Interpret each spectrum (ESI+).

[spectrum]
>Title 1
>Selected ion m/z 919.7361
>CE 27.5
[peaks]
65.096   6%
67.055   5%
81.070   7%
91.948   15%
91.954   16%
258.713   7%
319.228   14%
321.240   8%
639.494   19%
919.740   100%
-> Tentative composition C57H100NaO7+. Observed at 1112 s.
Fragment ions: m/z 919.740 C57H100NaO7+ precursor; m/z 639.494 C39H68NaO5+; m/z 321.240 C18H34NaO3+; m/z 319.228 C20H31O3+; m/z 81.070 C6H9+; m/z 67.055 C5H7+

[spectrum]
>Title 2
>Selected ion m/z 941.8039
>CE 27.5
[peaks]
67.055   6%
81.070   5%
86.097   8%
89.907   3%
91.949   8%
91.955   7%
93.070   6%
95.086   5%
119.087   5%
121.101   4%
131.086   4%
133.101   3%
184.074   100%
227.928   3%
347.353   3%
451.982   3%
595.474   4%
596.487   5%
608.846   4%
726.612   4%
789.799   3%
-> Small ions: 93.070 C7H9+, 86.097 C5H12N+, 81.070 C6H9+, 67.055 C5H7+. The spectrum may be mixed. Observed at 1108 s.

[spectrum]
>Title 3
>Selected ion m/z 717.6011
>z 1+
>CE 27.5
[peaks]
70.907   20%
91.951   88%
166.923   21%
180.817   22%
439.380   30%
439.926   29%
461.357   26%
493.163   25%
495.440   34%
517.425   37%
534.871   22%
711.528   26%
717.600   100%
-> Composition C43H82NaO6+; not identified further. This ion alone may not settle the call. Some main peaks are unassigned, so the spectrum may be mixed. Observed at 1113 s.

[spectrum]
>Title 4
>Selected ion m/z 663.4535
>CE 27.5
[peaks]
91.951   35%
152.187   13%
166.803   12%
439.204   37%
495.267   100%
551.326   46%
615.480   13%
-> Likely Tris(2,4-di-tert-butylphenyl)phosphate, CC(C)(C)c1ccc(OP(=O)(Oc2ccc(C(C)(C)C)cc2C(C)(C)C)Oc2ccc(C(C)(C)C)cc2C(C)(C)C)c(C(C)(C)C)c1 or a close isomer (C42H63O4P, [M+H]+). (p = 0.86). Observed at 1109 s.
Candidates for C42H63O4P [M+H]+, with the chance of each: Tris(2,4-di-tert-butylphenyl)phosphate, CC(C)(C)c1ccc(OP(=O)(Oc2ccc(C(C)(C)C)cc2C(C)(C)C)Oc2ccc(C(C)(C)C)cc2C(C)(C)C)c(C(C)(C)C)c1, p=38%; tris(3,5-ditert-butylphenyl) phosphate, CC(C)(C)c1cc(OP(=O)(Oc2cc(C(C)(C)C)cc(C(C)(C)C)c2)Oc2cc(C(C)(C)C)cc(C(C)(C)C)c2)cc(C(C)(C)C)c1, p=4%; not listed, p=58%
Fragment ions: m/z 495.267 C30H40O4P+ (C12H24 lost); m/z 439.204 C26H32O4P+

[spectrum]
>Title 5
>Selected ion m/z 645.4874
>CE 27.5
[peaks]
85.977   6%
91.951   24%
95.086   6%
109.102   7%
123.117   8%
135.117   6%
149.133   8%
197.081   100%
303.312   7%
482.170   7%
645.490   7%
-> Small ions: 149.133 C11H17+, 135.117 C10H15+, 123.117 C9H15+, 109.102 C8H13+, 95.086 C7H11+. Observed at 1109 s.

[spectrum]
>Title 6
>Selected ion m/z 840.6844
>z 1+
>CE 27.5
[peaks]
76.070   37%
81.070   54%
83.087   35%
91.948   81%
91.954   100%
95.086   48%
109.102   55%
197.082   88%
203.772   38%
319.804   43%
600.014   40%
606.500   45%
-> Tentative composition C49H95NO7P+. Some main peaks are unassigned, so the spectrum may be mixed. Observed at 1108 s.

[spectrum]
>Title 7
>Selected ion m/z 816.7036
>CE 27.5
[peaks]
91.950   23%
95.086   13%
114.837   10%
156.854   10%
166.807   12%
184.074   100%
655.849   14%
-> Likely the lipid SM 42:1;O2 (C47H95N2O6P, [M+H]+). What was isolated is the M+1 isotope of that ion. (p = 0.81). Observed at 1115 s.

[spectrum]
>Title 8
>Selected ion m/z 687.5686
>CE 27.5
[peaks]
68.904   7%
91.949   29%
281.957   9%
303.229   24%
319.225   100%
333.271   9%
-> Likely the lipid CE 18:2;O (C45H76O3, [M+Na]+). (p = 0.83). Observed at 1108 s.
Fragment ions: m/z 319.225 C18H32NaO3+; m/z 303.229 C18H32NaO2+

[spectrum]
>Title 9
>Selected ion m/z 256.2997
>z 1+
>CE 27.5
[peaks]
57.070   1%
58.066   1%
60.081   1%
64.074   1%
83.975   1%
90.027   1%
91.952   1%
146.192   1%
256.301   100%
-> Tentatively Trimethyltetradecylammonium, CCCCCCCCCCCCCC[N+](C)(C)C or a related isomer (C17H38N, [M]+). Observed at 1113 s.

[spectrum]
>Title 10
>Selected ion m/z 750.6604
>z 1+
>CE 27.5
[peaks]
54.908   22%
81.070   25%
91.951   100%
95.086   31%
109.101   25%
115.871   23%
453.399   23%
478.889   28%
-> Tentative composition C46H88NO6+. Some main peaks are unassigned, so the spectrum may be mixed. Observed at 1105 s.

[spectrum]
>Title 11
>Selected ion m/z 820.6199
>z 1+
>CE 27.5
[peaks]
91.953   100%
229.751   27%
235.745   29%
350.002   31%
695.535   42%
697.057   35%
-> Tentative composition C46H88NNaO7P+. This ion alone may not settle the call. Observed at 1112 s.

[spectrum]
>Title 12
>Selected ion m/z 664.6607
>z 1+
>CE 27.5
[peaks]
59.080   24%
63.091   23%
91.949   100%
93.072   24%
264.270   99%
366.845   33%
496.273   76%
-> Tentative composition C43H86NO3+. Some main peaks are unassigned, so the spectrum may be mixed. Observed at 1113 s.

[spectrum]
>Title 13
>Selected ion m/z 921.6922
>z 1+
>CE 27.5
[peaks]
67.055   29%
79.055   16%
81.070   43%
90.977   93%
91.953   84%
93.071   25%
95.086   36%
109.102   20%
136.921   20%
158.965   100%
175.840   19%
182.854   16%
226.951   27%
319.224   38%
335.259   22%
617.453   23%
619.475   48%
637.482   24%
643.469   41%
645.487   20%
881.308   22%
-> Tentative composition C59H94NaO6+. This scan alone may not settle the call. (p = 0.76). Observed at 1118 s.
Fragment ions: m/z 617.453 C39H62NaO4+; m/z 319.224 C18H32NaO3+; m/z 109.102 C8H13+; m/z 95.086 C7H11+; m/z 93.071 C7H9+; m/z 81.070 C6H9+; m/z 79.055 C6H7+; m/z 67.055 C5H7+

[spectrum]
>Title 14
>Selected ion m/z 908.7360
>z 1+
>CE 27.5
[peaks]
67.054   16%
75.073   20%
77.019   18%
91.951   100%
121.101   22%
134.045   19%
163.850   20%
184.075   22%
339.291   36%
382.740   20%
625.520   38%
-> Small ions: 121.101 C9H13+, 67.054 C5H7+. Observed at 1113 s.

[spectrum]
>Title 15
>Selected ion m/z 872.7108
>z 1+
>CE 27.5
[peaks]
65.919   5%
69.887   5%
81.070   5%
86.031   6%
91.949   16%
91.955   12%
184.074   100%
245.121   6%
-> C50H99NO8P+; most likely C50H98NO8P as [M+H]+. No structure assigned. Class: Glycerophospholipids. (p = 0.80) The spectrum may be mixed. Observed at 1117 s.
Fragment ions: m/z 184.074 C5H15NO4P+; m/z 81.070 C6H9+

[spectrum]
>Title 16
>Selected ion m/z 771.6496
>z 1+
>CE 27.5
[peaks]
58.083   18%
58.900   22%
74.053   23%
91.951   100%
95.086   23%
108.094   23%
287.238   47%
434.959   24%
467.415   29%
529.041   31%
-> Tentative composition C49H87O6+. Some main peaks are unassigned, so the spectrum may be mixed. Observed at 1116 s.

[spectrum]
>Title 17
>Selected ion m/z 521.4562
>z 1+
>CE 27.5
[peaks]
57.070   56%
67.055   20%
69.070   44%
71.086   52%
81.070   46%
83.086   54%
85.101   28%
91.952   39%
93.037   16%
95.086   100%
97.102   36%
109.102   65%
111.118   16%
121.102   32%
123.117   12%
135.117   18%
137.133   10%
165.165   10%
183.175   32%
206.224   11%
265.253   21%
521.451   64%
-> Ranked ion formulas (unconfirmed): C33H61O4+, score 0.73. If right, neutral C33H60O4, [M+H]+. Assuming C33H61O4+: fragments: 265.253 C18H33O+, 183.175 C12H23O+, 165.165 C12H21+, 137.133 C10H17+, 135.117 C10H15+, 123.117 C9H15+, 121.102 C9H13+, 111.118 C8H15+, 109.102 C8H13+, 97.102 C7H13+, 95.086 C7H11+, 85.101 C6H13+, 83.086 C6H11+, 81.070 C6H9+, 71.086 C5H11+, 69.070 C5H9+, 67.055 C5H7+, 57.070 C4H9+. Observed at 1115 s.

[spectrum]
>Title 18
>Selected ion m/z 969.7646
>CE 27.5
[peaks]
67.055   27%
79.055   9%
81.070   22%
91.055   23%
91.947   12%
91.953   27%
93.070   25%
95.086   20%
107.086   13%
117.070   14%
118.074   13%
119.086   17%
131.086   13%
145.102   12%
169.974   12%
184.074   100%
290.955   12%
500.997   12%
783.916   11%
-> Small ions: 145.102 C11H13+, 131.086 C10H11+, 119.086 C9H11+, 117.070 C9H9+, 107.086 C8H11+, 95.086 C7H11+, 93.070 C7H9+, 91.055 C7H7+, 81.070 C6H9+, 79.055 C6H7+, 67.055 C5H7+. Observed at 1115 s.

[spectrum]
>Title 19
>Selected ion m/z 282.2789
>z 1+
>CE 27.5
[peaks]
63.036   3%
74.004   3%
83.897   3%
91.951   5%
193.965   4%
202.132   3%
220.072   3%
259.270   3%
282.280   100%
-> Tentative composition C18H36NO+. Observed at 1113 s.

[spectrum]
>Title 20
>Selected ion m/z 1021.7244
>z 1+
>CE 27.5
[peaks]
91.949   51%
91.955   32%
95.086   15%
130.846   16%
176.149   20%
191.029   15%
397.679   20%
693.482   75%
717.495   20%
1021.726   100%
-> Composition C67H98NaO6+; not identified further. This ion alone may not settle the call. Observed at 1118 s.

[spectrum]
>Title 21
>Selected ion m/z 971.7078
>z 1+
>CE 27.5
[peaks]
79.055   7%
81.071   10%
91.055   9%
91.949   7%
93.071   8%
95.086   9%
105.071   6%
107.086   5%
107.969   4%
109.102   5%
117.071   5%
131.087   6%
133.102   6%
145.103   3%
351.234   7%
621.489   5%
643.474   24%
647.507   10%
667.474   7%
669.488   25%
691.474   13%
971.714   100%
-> Tentative composition C63H96NaO6+. Observed at 1118 s.
Fragment ions: m/z 971.714 C63H96NaO6+ precursor; m/z 351.234 C24H31O2+; m/z 145.103 C11H13+; m/z 133.102 C10H13+; m/z 131.087 C10H11+; m/z 117.071 C9H9+; m/z 109.102 C8H13+; m/z 107.086 C8H11+; m/z 105.071 C8H9+; m/z 95.086 C7H11+; m/z 93.071 C7H9+; m/z 91.055 C7H7+; m/z 81.071 C6H9+; m/z 79.055 C6H7+

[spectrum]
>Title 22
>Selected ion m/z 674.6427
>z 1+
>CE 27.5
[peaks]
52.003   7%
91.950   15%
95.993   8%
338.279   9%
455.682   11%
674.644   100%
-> Composition C42H85NNaO3+; not identified further. This ion alone may not settle the call. Observed at 1111 s.

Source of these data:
Mass spectrometer: Thermo Q Exactive Orbitrap
Study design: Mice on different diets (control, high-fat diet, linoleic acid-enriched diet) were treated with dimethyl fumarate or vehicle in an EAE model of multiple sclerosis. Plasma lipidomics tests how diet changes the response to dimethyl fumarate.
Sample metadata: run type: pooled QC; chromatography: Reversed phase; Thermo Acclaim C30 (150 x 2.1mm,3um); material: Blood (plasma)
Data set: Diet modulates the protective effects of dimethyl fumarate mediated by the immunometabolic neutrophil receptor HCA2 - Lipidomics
